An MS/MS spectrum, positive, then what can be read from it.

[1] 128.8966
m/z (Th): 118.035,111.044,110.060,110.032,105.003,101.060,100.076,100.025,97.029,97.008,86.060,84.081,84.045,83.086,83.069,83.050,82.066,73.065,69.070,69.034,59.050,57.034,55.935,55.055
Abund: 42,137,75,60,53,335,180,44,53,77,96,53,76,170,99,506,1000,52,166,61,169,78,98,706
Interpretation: No confident match or formula. Retention time: 4.2 min.

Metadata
Organism or sample type: Mus musculus
Study design: Study of the effect of hyperoside (hyperin) on lipid metabolism in high-fat diet fed mice, using a multi-omics strategy including metabolomics, transcriptomics and gut flora analysis.
Run details: treatment: high-fat diet
Study: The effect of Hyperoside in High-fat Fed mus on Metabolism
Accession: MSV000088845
